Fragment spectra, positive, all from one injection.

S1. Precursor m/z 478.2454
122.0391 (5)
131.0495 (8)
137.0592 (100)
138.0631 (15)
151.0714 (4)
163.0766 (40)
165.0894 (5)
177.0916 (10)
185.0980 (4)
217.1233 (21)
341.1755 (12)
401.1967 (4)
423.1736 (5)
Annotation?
Tentatively Diacetoxy-1,7-bis-(4-hydroxy-3-methoxy-phenyl)heptane, COc1cc(CCC(CC(CCc2ccc(O)c(OC)c2)OC(C)=O)OC(C)=O)ccc1O (C25H32O8, [M+NH4]+). Likely class: Diarylheptanoids. (p = 0.59). RT = 359 s.
Assigned peaks: 401.1967: C23H29O6+ (loss of C2H7NO2); 341.1755: C21H25O4+ (loss of C4H11NO4); 217.1233: C14H17O2+; 177.0916: C11H13O2+; 137.0592: C8H9O2+; 131.0495: C9H7O+
Possible structures for C25H32O8 [M+NH4]+ (probability): Diacetoxy-1,7-bis-(4-hydroxy-3-methoxy-phenyl)heptane, COc1cc(CCC(CC(CCc2ccc(O)c(OC)c2)OC(C)=O)OC(C)=O)ccc1O, p=0.59; not listed, p=0.41

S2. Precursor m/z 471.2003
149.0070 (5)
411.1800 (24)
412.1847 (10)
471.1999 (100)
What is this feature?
Tentative composition C24H32NaO8+. (p = 0.88). RT = 318 s.
Possible structures for C24H32O8 [M+Na]+ (probability): Rabdosin B, C=C1C(=O)C23CC1CC(O)C2C1(COC3=O)C(OC(C)=O)CCC(C)(C)C1COC(C)=O, p=0.35; Isodojaponin D, C=C1C(=O)C23CC1CCC2C1(COC3=O)C(OC(C)=O)CCC(C)(CO)C1COC(C)=O, p=0.08; C=C1C2CCC3C45COC(O)(C(OC(C)=O)C4C(C)(C)C(O)CC5=O)C3(C2)C1OC(C)=O, p=0.03; not listed, p=0.54

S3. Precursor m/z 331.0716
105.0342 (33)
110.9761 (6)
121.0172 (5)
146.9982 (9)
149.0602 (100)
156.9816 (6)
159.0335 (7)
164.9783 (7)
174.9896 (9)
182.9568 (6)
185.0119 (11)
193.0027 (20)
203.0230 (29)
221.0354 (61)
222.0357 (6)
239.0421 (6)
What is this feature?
Probably not a sample metabolite as such: calcium adduct ion, CaC12H19O8+. (p = 0.59). RT = 91 s

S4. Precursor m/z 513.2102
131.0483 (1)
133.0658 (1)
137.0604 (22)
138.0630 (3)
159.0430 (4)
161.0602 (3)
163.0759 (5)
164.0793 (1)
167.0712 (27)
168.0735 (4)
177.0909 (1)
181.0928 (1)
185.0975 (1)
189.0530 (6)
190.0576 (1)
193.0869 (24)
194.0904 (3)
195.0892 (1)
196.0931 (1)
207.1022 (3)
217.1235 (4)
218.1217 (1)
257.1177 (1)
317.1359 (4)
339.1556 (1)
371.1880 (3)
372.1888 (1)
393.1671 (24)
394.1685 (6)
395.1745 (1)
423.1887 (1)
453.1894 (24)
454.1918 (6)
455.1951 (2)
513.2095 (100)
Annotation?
Tentatively COc1cc(CCC(CC(CCc2cc(OC)c(O)c(OC)c2)OC(C)=O)OC(C)=O)ccc1O (C26H34O9, [M+Na]+). Likely class: Diarylheptanoids. (p = 0.65). RT = 354 s.
Assigned peaks: 513.2095: C26H34NaO9+ (precursor); 453.1894: C24H30NaO7+ (loss of C2H4O2); 393.1671: C22H26NaO5+ (loss of C4H8O4); 317.1359: C16H22NaO5+ (loss of C10H12O4); 217.1235: C14H17O2+; 207.1022: C12H15O3+; 193.0869: C11H13O3+; 189.0530: C9H10NaO3+; 177.0909: C11H13O2+; 167.0712: C9H11O3+; 163.0759: C10H11O2+; 161.0602: C10H9O2+; 137.0604: C8H9O2+
Possible structures for C26H34O9 [M+Na]+ (probability): COc1cc(CCC(CC(CCc2cc(OC)c(O)c(OC)c2)OC(C)=O)OC(C)=O)ccc1O, p=0.65; not listed, p=0.35

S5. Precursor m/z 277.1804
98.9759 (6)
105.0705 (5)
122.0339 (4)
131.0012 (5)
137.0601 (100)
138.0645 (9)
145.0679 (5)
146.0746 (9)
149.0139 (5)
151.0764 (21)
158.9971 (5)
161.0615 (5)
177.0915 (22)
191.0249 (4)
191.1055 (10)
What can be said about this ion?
Tentative composition C17H25O3+. The call may need more than this one scan. (p = 0.73). RT = 399 s.
Assigned peaks: 177.0915: C11H13O2+ (loss of C6H12O); 151.0764: C9H11O2+ (loss of C8H14O); 137.0601: C8H9O2+ (loss of C9H16O); 105.0705: C8H9+ (loss of C9H16O3)

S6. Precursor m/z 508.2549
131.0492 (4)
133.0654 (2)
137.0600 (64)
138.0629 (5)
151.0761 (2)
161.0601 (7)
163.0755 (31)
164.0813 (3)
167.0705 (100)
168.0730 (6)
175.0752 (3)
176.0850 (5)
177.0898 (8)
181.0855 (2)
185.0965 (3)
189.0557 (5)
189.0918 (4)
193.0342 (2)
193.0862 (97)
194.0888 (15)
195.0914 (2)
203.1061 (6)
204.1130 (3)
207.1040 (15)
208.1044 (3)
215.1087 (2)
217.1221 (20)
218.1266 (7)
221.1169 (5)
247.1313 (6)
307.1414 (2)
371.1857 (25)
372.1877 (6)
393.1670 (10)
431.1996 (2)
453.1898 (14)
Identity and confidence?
Tentatively COc1cc(CCC(CC(CCc2cc(OC)c(O)c(OC)c2)OC(C)=O)OC(C)=O)ccc1O (C26H34O9, [M+NH4]+). (p = 0.55). RT = 354 s.
Assigned peaks: 371.1857: C22H27O5+ (loss of C4H11NO4); 221.1169: C13H17O3+; 217.1221: C14H17O2+; 207.1040: C15H13N+•; 203.1061: C13H15O2+; 193.0862: C11H13O3+; 189.0557: C11H9O3+; 167.0705: C9H11O3+; 163.0755: C10H11O2+; 161.0601: C10H9O2+; 137.0600: C8H9O2+; 131.0492: C9H7O+
Possible structures for C26H34O9 [M+NH4]+ (probability): COc1cc(CCC(CC(CCc2cc(OC)c(O)c(OC)c2)OC(C)=O)OC(C)=O)ccc1O, p=0.55; not listed, p=0.45

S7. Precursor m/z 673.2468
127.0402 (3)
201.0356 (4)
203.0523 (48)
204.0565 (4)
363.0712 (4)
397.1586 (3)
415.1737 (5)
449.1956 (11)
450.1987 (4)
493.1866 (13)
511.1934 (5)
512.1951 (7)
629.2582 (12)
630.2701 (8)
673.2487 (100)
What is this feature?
Tentatively CC1(C)OC2CC(=O)OCC23C1CC(=O)C1(C)C3CCC(C)(C(OC2OC(CO)C(O)C(O)C2O)c2ccoc2)C12OC2C(=O)O or a related isomer (C32H42O14, [M+Na]+). (p = 0.55). RT = 225 s.
Assigned peaks: 673.2487: C32H42NaO14+ (precursor); 629.2582: C31H42NaO12+ (loss of CO2); 511.1934: C26H32NaO9+ (loss of C6H10O5); 415.1737: C21H28NaO7+; 363.0712: C17H15O9+; 203.0523: C6H12NaO6+
Possible structures for C32H42O14 [M+Na]+ (probability): CC1(C)OC2CC(=O)OCC23C1CC(=O)C1(C)C3CCC(C)(C(OC2OC(CO)C(O)C(O)C2O)c2ccoc2)C12OC2C(=O)O, p=0.55; Ichangin 4-glucoside, CC(C)(O)C1CC(=O)C2(C)C(CCC3(C)C(c4ccoc4)OC(=O)C4OC432)C12COC(=O)CC2OC1OC(CO)C(O)C(O)C1O, p=0.05; not listed, p=0.40

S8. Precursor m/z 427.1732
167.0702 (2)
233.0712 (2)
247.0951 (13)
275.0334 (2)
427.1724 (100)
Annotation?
Tentative composition C22H28NaO7+. (p = 0.88). RT = 285 s.
Assigned peaks: 427.1724: C22H28NaO7+ (precursor); 247.0951: C12H16NaO4+ (loss of C10H12O3); 167.0702: C9H11O3+

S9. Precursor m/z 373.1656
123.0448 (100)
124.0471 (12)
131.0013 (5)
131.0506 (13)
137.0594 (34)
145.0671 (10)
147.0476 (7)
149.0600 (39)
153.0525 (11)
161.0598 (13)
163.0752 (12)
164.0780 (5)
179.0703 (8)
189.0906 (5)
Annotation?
Ion C21H25O6+, likely [M+H]+ of C21H24O6; structure open. (p = 0.81). RT = 308 s.
Assigned peaks: 189.0906: C12H13O2+ (loss of C9H12O4); 179.0703: C10H11O3+ (loss of C11H14O3); 163.0752: C10H11O2+; 161.0598: C10H9O2+; 149.0600: C9H9O2+; 137.0594: C8H9O2+; 123.0448: C7H7O2+

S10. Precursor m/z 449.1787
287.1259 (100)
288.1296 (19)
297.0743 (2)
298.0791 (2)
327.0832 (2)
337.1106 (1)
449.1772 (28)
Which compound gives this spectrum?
Tentative composition C21H30NaO9+. (p = 0.72). RT = 229 s.
Assigned peaks: 449.1772: C21H30NaO9+ (precursor); 287.1259: C15H20NaO4+ (loss of C6H10O5)

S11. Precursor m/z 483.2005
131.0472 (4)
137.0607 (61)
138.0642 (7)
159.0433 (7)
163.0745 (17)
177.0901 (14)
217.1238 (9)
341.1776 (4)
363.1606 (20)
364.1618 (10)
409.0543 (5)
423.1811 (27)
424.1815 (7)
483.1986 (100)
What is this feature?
Tentatively Diacetoxy-1,7-bis-(4-hydroxy-3-methoxy-phenyl)heptane, COc1cc(CCC(CC(CCc2ccc(O)c(OC)c2)OC(C)=O)OC(C)=O)ccc1O (C25H32O8, [M+Na]+). Likely class: Diarylheptanoids. Another ion of the same compound would help confirm this. (p = 0.54). RT = 359 s.
Assigned peaks: 483.1986: C25H32NaO8+ (precursor); 423.1811: C25H27O6+ (loss of H5NaO2); 363.1606: C23H23O4+ (loss of C2H9NaO4); 159.0433: C10H7O2+; 137.0607: C8H9O2+; 131.0472: C7H8NaO+

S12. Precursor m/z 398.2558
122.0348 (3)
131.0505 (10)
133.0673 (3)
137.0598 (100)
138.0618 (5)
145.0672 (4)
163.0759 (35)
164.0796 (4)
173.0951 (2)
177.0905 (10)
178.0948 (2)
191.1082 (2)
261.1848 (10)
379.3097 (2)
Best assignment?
Tentatively Diacetoxy-6-gingerdiol, CCCCCC(CC(CCc1ccc(O)c(OC)c1)OC(C)=O)OC(C)=O or a related isomer (C21H32O6, [M+NH4]+). (p = 0.65). RT = 425 s.
Assigned peaks: 261.1848: C17H25O2+ (loss of C4H11NO4); 177.0905: C11H13O2+; 163.0759: C10H11O2+; 137.0598: C8H9O2+
Possible structures for C21H32O6 [M+NH4]+ (probability): Diacetoxy-6-gingerdiol, CCCCCC(CC(CCc1ccc(O)c(OC)c1)OC(C)=O)OC(C)=O, p=0.65; not listed, p=0.35

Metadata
Source given for the study: food metagenome
Instrument: maXis
Study design: A reference collection of about 3500 food and beverage samples from the Global FoodOmics Project, analysed by untargeted LC-MS/MS to support a food-specific spectral search tool. The runs are not arranged as a controlled experiment with comparison groups.
Material: food and beverage
Extract: ethanol
Method: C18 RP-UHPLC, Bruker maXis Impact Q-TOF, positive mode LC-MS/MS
Study: Global Foodomics dataset 3500
Tags: food
MassIVE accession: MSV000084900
